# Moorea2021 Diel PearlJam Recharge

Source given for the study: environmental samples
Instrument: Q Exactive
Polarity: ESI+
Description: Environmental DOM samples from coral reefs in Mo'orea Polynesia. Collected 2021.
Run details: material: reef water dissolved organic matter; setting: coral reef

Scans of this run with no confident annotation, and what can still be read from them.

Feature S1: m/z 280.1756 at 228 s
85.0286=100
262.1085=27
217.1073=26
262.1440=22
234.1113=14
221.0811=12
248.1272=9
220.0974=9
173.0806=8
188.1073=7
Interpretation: Likely formula C12H22O6 ([M+NH4]+, ion C12H26NO6+). Class: Fatty Acyls. This scan alone may not settle the call. Confidence 0.92.
Annotated peaks: m/z 217.1073 C10H17O5+ (C2H9NO lost); m/z 85.0286 C4H5O2+

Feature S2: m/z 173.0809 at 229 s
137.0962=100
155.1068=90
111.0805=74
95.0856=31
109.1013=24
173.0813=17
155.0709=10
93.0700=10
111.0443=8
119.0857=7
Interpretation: Ion formula C8H13O4+; adduct and structure open. Possibly formed in the source. Much of the strong signal is not assigned to this ion.

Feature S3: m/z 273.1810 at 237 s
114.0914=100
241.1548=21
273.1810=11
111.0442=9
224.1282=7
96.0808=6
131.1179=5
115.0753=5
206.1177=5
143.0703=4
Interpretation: Likely formula C13H24N2O4 ([M+H]+, ion C13H25N2O4+). Confidence 0.99.
Annotated peaks: m/z 273.1810 precursor; m/z 241.1548 C12H21N2O3+ (CH4O lost); m/z 224.1282 C12H18NO3+ (CH7NO lost); m/z 206.1177 C12H16NO2+ (CH9NO2 lost); m/z 131.1179 C6H15N2O+; m/z 115.0753 C6H11O2+; m/z 114.0914 C6H12NO+; m/z 111.0442 C6H7O2+; m/z 96.0808 C6H10N+
Candidates for C13H24N2O4 [M+H]+, with the chance of each: NC(=O)CCCCCNC(=O)CCCCCC(=O)O (in silico): 0.07; COC(=O)CCCCC(=O)NCCCCCC(N)=O (in silico): 0.05; none of these: 0.88

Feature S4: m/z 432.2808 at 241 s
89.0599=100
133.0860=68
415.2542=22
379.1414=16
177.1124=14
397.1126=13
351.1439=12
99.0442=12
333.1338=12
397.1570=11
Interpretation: Likely Nonaethylene glycol, OCCOCCOCCOCCOCCOCCOCCOCCOCCO or a close isomer (C18H38O10, [M+NH4]+). Confidence 0.84.
Annotated peaks: m/z 415.2542 C18H39O10+ (NH3 lost); m/z 177.1124 C8H17O4+; m/z 133.0860 C6H13O3+; m/z 99.0442 C5H7O2+; m/z 89.0599 C4H9O2+
Candidates for C18H38O10 [M+NH4]+, with the chance of each: Nonaethylene glycol, OCCOCCOCCOCCOCCOCCOCCOCCOCCO: 0.46; none of these: 0.54

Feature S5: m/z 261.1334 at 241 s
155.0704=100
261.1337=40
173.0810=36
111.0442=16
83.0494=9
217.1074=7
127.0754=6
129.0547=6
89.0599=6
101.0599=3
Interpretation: Probably not a sample metabolite as such: magnesium adduct ion, MgC12H19N3O2+. Confidence 0.65.

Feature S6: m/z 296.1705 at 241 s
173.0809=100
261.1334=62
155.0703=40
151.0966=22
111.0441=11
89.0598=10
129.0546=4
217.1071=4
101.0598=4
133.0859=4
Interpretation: Ion formula C12H26NO7+; adduct and structure open. Confidence 0.99.
Annotated peaks: m/z 261.1334 C12H21O6+ (H2O + NH3 lost); m/z 155.0703 C8H11O3+; m/z 151.0966 C6H15O4+; m/z 111.0441 C6H7O2+; m/z 89.0598 C4H9O2+

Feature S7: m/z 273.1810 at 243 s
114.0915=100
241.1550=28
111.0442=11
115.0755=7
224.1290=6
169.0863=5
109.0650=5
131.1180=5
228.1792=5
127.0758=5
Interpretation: Likely formula C13H24N2O4 ([M+H]+, ion C13H25N2O4+). Confidence 0.96.
Annotated peaks: m/z 241.1550 C12H21N2O3+ (CH4O lost); m/z 224.1290 C12H18NO3+ (CH7NO lost); m/z 169.0863 C9H13O3+; m/z 131.1180 C6H15N2O+; m/z 127.0758 C7H11O2+; m/z 115.0755 C6H11O2+; m/z 114.0915 C6H12NO+; m/z 111.0442 C6H7O2+; m/z 109.0650 C7H9O+
Candidates for C13H24N2O4 [M+H]+, with the chance of each: NC(=O)CCCCCNC(=O)CCCCCC(=O)O (in silico): 0.07; COC(=O)CCCCC(=O)NCCCCCC(N)=O (in silico): 0.05; none of these: 0.88

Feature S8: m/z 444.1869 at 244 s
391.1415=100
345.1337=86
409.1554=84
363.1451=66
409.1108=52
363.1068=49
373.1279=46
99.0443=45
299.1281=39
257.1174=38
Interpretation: Likely formula C20H26O10 ([M+NH4]+, ion C20H30NO10+). Confidence 0.98.
Annotated peaks: m/z 373.1279 C20H21O7+ (H9NO3 lost); m/z 363.1451 C19H23O7+ (CH7NO3 lost); m/z 363.1068 C18H19O8+ (C2H11NO2 lost); m/z 345.1337 C19H21O6+ (CH9NO4 lost); m/z 299.1281 C18H19O4+; m/z 99.0443 C5H7O2+

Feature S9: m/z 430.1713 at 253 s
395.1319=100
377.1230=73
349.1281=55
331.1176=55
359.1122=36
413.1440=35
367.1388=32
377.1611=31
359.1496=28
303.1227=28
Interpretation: Likely formula C19H24O10 ([M+NH4]+, ion C19H28NO10+). Confidence 0.98.
Annotated peaks: m/z 413.1440 C19H25O10+ (NH3 lost); m/z 377.1230 C19H21O8+ (2 H2O + NH3 lost); m/z 367.1388 C18H23O8+ (CH5NO2 lost); m/z 359.1122 C19H19O7+ (H9NO3 lost); m/z 349.1281 C18H21O7+ (CH7NO3 lost); m/z 331.1176 C18H19O6+ (CH9NO4 lost); m/z 303.1227 C17H19O5+

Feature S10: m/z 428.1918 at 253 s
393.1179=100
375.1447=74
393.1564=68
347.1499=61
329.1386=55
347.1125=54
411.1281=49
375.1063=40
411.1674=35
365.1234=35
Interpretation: Likely formula C20H26O9 ([M+NH4]+, ion C20H30NO9+). Confidence 0.97.
Annotated peaks: m/z 375.1447 C20H23O7+ (2 H2O + NH3 lost); m/z 365.1234 C18H21O8+ (C2H9NO lost); m/z 347.1499 C19H23O6+ (CH7NO3 lost); m/z 347.1125 C18H19O7+ (C2H11NO2 lost); m/z 329.1386 C19H21O5+ (CH9NO4 lost)

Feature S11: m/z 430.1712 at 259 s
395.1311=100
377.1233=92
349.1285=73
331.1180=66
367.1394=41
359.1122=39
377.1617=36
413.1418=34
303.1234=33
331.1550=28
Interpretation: Likely formula C19H24O10 ([M+NH4]+, ion C19H28NO10+). Confidence 0.98.
Annotated peaks: m/z 377.1233 C19H21O8+ (2 H2O + NH3 lost); m/z 367.1394 C18H23O8+ (CH5NO2 lost); m/z 359.1122 C19H19O7+ (H9NO3 lost); m/z 349.1285 C18H21O7+ (CH7NO3 lost); m/z 331.1180 C18H19O6+ (CH9NO4 lost); m/z 303.1234 C17H19O5+

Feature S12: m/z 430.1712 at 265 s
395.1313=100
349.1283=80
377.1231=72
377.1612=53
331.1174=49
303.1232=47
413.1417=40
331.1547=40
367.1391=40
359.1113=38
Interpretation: Likely formula C19H24O10 ([M+NH4]+, ion C19H28NO10+). Confidence 0.98.
Annotated peaks: m/z 377.1231 C19H21O8+ (2 H2O + NH3 lost); m/z 367.1391 C18H23O8+ (CH5NO2 lost); m/z 349.1283 C18H21O7+ (CH7NO3 lost); m/z 331.1174 C18H19O6+ (CH9NO4 lost); m/z 303.1232 C17H19O5+

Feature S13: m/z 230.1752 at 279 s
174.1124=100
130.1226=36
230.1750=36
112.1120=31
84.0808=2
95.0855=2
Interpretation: Likely Icaridin, CCC(C)OC(=O)N1CCCCC1CCO (C12H23NO3, [M+H]+). Confidence 0.81.
Annotated peaks: m/z 230.1750 precursor; m/z 174.1124 C8H16NO3+ (C4H8 lost); m/z 130.1226 C7H16NO+; m/z 112.1120 C7H14N+
Candidates for C12H23NO3 [M+H]+, with the chance of each: Icaridin, CCC(C)OC(=O)N1CCCCC1CCO: 0.81; none of these: 0.19

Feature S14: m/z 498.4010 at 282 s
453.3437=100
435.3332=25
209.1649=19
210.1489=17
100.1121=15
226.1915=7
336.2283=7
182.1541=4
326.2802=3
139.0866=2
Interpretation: Ion formula probably C25H56NO8+. This spectrum alone may not be enough to confirm it. Confidence 0.58.
Annotated peaks: m/z 453.3437 C23H49O8+ (C2H7N lost); m/z 435.3332 C23H47O7+ (C2H9NO lost); m/z 210.1489 C12H20NO2+; m/z 182.1541 C11H20NO+
Candidates for C25H52O8 [M+NH4]+, with the chance of each: CCCCCCCCCCCOCCOCCOCCOCCOCCOCCOCCO: 0.35; none of these: 0.65

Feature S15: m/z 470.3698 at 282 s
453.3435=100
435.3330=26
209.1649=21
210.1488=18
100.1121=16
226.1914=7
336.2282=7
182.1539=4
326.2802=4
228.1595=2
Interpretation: [M+NH4]+ of C24H44N4O4; best candidate, uncertain: O=C1CCCCC(=O)NCCCCCCNC(=O)CCCCC(=O)NCCCCCCN1. Confidence 0.68.
Annotated peaks: m/z 453.3435 C24H45N4O4+ (NH3 lost); m/z 435.3330 C24H43N4O3+ (H2O + NH3 lost); m/z 226.1914 C12H24N3O+; m/z 210.1488 C12H20NO2+; m/z 209.1649 C12H21N2O+; m/z 182.1539 C11H20NO+; m/z 100.1121 C6H14N+
Candidates for C24H44N4O4 [M+NH4]+, with the chance of each: O=C1CCCCC(=O)NCCCCCCNC(=O)CCCCC(=O)NCCCCCCN1: 0.68; none of these: 0.32

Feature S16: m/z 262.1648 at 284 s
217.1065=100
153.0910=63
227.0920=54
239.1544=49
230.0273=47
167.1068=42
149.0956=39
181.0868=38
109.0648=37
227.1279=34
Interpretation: Ion formula probably C12H24NO5+. This scan alone may not settle the call. Confidence 0.79.
Annotated peaks: m/z 227.1279 C12H19O4+ (H2O + NH3 lost); m/z 217.1065 C10H17O5+ (C2H7N lost); m/z 181.0868 C10H13O3+ (C2H11NO2 lost); m/z 167.1068 C10H15O2+ (C2H9NO3 lost); m/z 153.0910 C9H13O2+; m/z 149.0956 C10H13O+; m/z 109.0648 C7H9O+

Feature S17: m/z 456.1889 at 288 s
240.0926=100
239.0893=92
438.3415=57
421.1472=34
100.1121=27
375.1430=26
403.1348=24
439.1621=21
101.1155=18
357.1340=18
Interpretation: Precursor loses NH3 to 439.1621. By mass alone: 100.1121 C6H14N+. Formula: undetermined. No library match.

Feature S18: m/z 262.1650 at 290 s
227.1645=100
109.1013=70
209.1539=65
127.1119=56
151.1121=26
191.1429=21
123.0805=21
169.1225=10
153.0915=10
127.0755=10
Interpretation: Likely formula C12H20O5 ([M+NH4]+, ion C12H24NO5+). This scan alone may not settle the call. Confidence 0.85.
Annotated peaks: m/z 169.1225 C10H17O2+ (C2H7NO3 lost); m/z 153.0915 C9H13O2+; m/z 151.1121 C10H15O+; m/z 127.1119 C8H15O+; m/z 127.0755 C7H11O2+; m/z 123.0805 C8H11O+; m/z 109.1013 C8H13+

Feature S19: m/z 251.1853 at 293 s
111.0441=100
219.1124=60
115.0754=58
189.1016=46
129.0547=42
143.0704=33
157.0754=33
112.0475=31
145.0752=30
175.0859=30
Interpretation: Ion formula C12H27O5+; adduct and structure open. This scan alone may not settle the call. Much of the strong signal is not assigned to this ion.

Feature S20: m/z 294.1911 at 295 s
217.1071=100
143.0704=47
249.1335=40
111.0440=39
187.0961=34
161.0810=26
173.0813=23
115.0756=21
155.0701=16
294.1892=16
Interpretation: Likely formula C13H24O6 ([M+NH4]+, ion C13H28NO6+). Confidence 0.81.
Annotated peaks: m/z 294.1892 precursor; m/z 249.1335 C11H21O6+ (C2H7N lost); m/z 217.1071 C10H17O5+ (C3H11NO lost); m/z 161.0810 C7H13O4+; m/z 155.0701 C8H11O3+; m/z 143.0704 C7H11O3+; m/z 115.0756 C6H11O2+; m/z 111.0440 C6H7O2+

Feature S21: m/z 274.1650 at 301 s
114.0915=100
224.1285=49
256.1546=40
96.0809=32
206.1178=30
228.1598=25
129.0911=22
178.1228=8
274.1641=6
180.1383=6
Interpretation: [M+H]+ of C13H23NO5; best candidate, uncertain: 6-[(6-methoxy-6-oxohexyl)amino]-6-oxohexanoic acid, COC(=O)CCCCCNC(=O)CCCCC(=O)O. Confidence 0.67.
Annotated peaks: m/z 274.1641 precursor; m/z 256.1546 C13H22NO4+ (H2O lost); m/z 228.1598 C12H22NO3+ (CH2O2 lost); m/z 224.1285 C12H18NO3+ (CH6O2 lost); m/z 206.1178 C12H16NO2+ (CH8O3 lost); m/z 180.1383 C11H18NO+ (C2H6O4 lost); m/z 178.1228 C11H16NO+ (C2H8O4 lost); m/z 129.0911 C7H13O2+; m/z 114.0915 C6H12NO+; m/z 96.0809 C6H10N+
Candidates for C13H23NO5 [M+H]+, with the chance of each: 6-[(6-methoxy-6-oxohexyl)amino]-6-oxohexanoic acid, COC(=O)CCCCCNC(=O)CCCCC(=O)O: 0.67; none of these: 0.33

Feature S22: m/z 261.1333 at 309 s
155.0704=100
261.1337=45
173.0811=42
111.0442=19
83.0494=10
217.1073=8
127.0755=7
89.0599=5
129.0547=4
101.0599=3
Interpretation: Probably not a sample metabolite as such: magnesium adduct ion, MgC12H19N3O2+. Confidence 0.65.

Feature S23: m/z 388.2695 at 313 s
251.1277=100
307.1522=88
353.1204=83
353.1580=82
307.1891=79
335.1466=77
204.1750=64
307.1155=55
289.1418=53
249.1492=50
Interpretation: Ion formula probably C20H38NO6+. This scan alone may not settle the call. Much of the strong signal is not assigned to this ion.

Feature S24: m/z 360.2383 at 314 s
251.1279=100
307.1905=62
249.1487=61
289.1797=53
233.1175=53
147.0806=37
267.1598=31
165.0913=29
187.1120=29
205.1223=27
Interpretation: Likely formula C18H30O6 ([M+NH4]+, ion C18H34NO6+). Confidence 0.91.
Annotated peaks: m/z 307.1905 C18H27O4+ (2 H2O + NH3 lost); m/z 289.1797 C18H25O3+ (H9NO3 lost); m/z 267.1598 C15H23O4+ (C3H11NO2 lost); m/z 249.1487 C15H21O3+; m/z 187.1120 C13H15O+; m/z 165.0913 C10H13O2+; m/z 147.0806 C10H11O+

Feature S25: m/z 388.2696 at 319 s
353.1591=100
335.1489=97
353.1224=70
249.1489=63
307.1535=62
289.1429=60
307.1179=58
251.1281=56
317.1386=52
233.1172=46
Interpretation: Ion formula probably C20H38NO6+. This scan alone may not settle the call.

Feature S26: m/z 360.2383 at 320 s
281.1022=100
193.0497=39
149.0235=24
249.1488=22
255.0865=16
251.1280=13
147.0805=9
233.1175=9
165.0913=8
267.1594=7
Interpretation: Probably not a sample metabolite as such: calcium adduct ion, CaC13H37N4O3Na+. Confidence 0.61.

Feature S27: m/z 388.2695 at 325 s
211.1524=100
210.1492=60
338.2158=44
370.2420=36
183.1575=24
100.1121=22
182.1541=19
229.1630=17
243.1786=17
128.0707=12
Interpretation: Ion formula probably C20H38NO6+. This scan alone may not settle the call. Much of the strong signal is not assigned to this ion.

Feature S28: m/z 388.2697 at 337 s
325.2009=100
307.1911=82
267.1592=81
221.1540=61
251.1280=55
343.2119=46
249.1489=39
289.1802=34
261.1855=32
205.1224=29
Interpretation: Precursor loses C2H7N to 343.2119. Formula candidates: C20H38NO6+ (47% of fragment height). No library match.

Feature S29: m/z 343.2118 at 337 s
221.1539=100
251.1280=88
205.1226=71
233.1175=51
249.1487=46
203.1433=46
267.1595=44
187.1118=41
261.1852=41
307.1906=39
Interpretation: Ion formula probably C18H31O6+. Confidence 0.81.
Annotated peaks: m/z 307.1906 C18H27O4+ (2 H2O lost); m/z 267.1595 C15H23O4+ (C3H8O2 lost); m/z 261.1852 C17H25O2+ (CH6O4 lost); m/z 249.1487 C15H21O3+ (C3H10O3 lost); m/z 221.1539 C14H21O2+; m/z 187.1118 C13H15O+

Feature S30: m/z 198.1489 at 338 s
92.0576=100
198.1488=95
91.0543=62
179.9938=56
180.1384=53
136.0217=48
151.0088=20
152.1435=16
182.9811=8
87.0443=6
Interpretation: Ion formula C11H20NO2+; adduct and structure open.

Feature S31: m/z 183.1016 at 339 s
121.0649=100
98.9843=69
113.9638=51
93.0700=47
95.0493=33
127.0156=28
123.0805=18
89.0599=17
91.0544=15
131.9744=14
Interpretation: Likely formula C10H14O3 ([M+H]+, ion C10H15O3+). Confidence 0.90.
Annotated peaks: m/z 123.0805 C8H11O+ (C2H4O2 lost); m/z 121.0649 C8H9O+ (C2H6O2 lost); m/z 95.0493 C6H7O+ (C4H8O2 lost); m/z 93.0700 C7H9+ (C3H6O3 lost); m/z 91.0544 C7H7+ (C3H8O3 lost); m/z 89.0599 C4H9O2+ (C6H6O lost)
Candidates for C10H14O3 [M+H]+, with the chance of each: 2-(2-phenoxyethoxy)ethanol, OCCOCCOc1ccccc1: 0.10; none of these: 0.90

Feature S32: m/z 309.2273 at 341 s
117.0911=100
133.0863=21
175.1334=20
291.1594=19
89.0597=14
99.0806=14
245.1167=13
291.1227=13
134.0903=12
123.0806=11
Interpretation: Ion formula probably C15H33O6+. Confidence 0.81.
Annotated peaks: m/z 175.1334 C9H19O3+; m/z 133.0863 C6H13O3+; m/z 123.0806 C8H11O+; m/z 117.0911 C6H13O2+; m/z 99.0806 C6H11O+; m/z 89.0597 C4H9O2+
Candidates for C15H32O6 [M+H]+, with the chance of each: PPG (5), CC(O)COC(C)COC(C)COC(C)COC(C)CO: 0.18; CC(O)COC(C)COCC(C)OCC(C)OCC(C)O: 0.05; CC(O)COCC(C)OC(C)COCC(C)OC(C)CO: 0.04; none of these: 0.73

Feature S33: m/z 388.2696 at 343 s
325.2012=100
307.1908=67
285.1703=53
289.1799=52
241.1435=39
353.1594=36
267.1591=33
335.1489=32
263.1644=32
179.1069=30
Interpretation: Ion formula probably C20H38NO6+. Confidence 0.76.
Annotated peaks: m/z 325.2012 C18H29O5+ (C2H9NO lost); m/z 307.1908 C18H27O4+ (C2H11NO2 lost); m/z 289.1799 C18H25O3+ (C2H13NO3 lost); m/z 285.1703 C15H25O5+; m/z 241.1435 C13H21O4+; m/z 179.1069 C11H15O2+

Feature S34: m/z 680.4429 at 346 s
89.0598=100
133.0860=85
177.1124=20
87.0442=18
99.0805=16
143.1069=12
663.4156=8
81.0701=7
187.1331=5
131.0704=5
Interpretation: Tentatively OCCOCCOCCOCCOCCOCCOCCCCOCCOCCOCCOCCOCCOCCOCCO or a related isomer (C30H62O15, [M+NH4]+). Confidence 0.52.
Annotated peaks: m/z 663.4156 C30H63O15+ (NH3 lost); m/z 187.1331 C10H19O3+; m/z 177.1124 C8H17O4+; m/z 143.1069 C8H15O2+; m/z 133.0860 C6H13O3+; m/z 131.0704 C6H11O3+; m/z 99.0805 C6H11O+; m/z 89.0598 C4H9O2+; m/z 87.0442 C4H7O2+; m/z 81.0701 C6H9+
Candidates for C30H62O15 [M+NH4]+, with the chance of each: CCOCCOCCOCCOCCOCCOCCOCCOCCOCCOCCOCCOCCOCCOCCO: 0.30; OCCOCCOCCOCCOCCOCCOCCCCOCCOCCOCCOCCOCCOCCOCCO: 0.17; none of these: 0.53
